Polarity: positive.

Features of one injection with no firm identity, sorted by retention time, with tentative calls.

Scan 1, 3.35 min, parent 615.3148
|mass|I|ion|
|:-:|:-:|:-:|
|89.0600|3||
|134.0969|5|C9H12N+|
|146.0580|9|C7H9NNaO+|
|148.0736|38|C7H11NNaO+|
|156.0787|4|C9H11NNa+|
|158.0942|5|C9H13NNa+|
|189.0766|10||
|190.0843|37|C9H13NNaO2+|
|202.0844|100|C10H13NNaO2+|
|203.0881|7||
|255.1857|5|C17H23N2+|
|279.1476|4||
|281.1625|7||
|307.1414|5||
|313.1525|16||
|315.1680|25||
|321.1577|6||
|322.1652|6|C17H24NO5+|
|325.1526|19||
|326.1562|4||
|327.1682|11||
|365.1476|9||
|366.1549|16||
|367.1615|9|C16H23N4O6+|
|490.2318|9|C26H33N3NaO5+|
|491.2370|7||
|492.2470|11|C26H35N3NaO5+|
|615.3159|20|precursor|
Call: [M+Na]+ of C33H44N4O6; best candidate, uncertain: Urobilinogen, CCC1=C(C)C(Cc2[nH]c(Cc3[nH]c(CC4NC(=O)C(C)=C4CC)c(C)c3CCC(=O)O)c(CCC(=O)O)c2C)NC1=O. Likely class: Tetrapyrroles and derivatives.
Possible structures for C33H44N4O6 [M+Na]+ (probability): 66% Urobilinogen, CCC1=C(C)C(Cc2[nH]c(Cc3[nH]c(CC4NC(=O)C(C)=C4CC)c(C)c3CCC(=O)O)c(CCC(=O)O)c2C)NC1=O | 8% CCC1=C(C)C(Cc2[nH]c(Cc3[nH]c(CC4NC(=O)C(CC)=C4C)c(C)c3CCC(=O)O)c(CCC(=O)O)c2C)NC1=O | 26% other

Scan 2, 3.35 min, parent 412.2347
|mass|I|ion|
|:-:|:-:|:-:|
|67.0546|28|C5H7+|
|71.0859|15|C5H11+|
|81.0701|35|C6H9+|
|83.0857|24|C6H11+|
|95.0856|34|C7H11+|
|97.1013|50|C7H13+|
|107.0493|15|C7H7O+|
|107.0857|21|C8H11+|
|109.1013|19|C8H13+|
|124.0761|14||
|125.0964|55|C8H13O+|
|126.0917|19||
|138.0918|31||
|164.0707|42|C9H10NO2+|
|171.1019|36|C9H15O3+|
|173.1329|13|C13H17+|
|182.0819|30|C9H12NO3+|
|184.1337|94|C10H18NO2+|
|185.1371|16||
|189.1126|73|C9H17O4+|
|224.1283|100|C12H18NO3+|
|277.2166|92||
|278.2194|18||
|279.2321|53||
|288.1229|47||
|295.2268|18||
|349.2122|15||
|367.2232|29||
Call: Tentative composition C18H38NO7S+. A better scan would help confirm this.

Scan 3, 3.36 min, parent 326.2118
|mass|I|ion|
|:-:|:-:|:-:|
|55.0547|7|C4H7+|
|81.0701|9|C6H9+|
|83.0858|12|C6H11+|
|91.0544|7|C7H7+|
|93.0700|7|C7H9+|
|95.0857|9|C7H11+|
|97.0650|6|C6H9O+|
|105.0701|92|C8H9+|
|106.0734|7||
|107.0494|10|C7H7O+|
|109.1014|10|C8H13+|
|121.1013|7|C9H13+|
|123.0808|6|C8H11O+|
|126.0917|14|C7H12NO+|
|131.0856|6|C10H11+|
|137.0967|8|C9H13O+|
|145.1017|6|C11H13+|
|147.1169|8|C11H15+|
|149.0965|7|C10H13O+|
|159.1168|7|C12H15+|
|164.0711|7|C9H10NO2+|
|173.9980|6||
|219.1373|6|C14H19O2+|
|246.9159|6||
|273.1853|18|C18H25O2+ loss of C3H3N|
|291.1962|23||
|307.8689|5||
|326.2120|100|precursor|
Call: Ion C21H28NO2+, likely [M+H]+ of C21H27NO2; structure open.
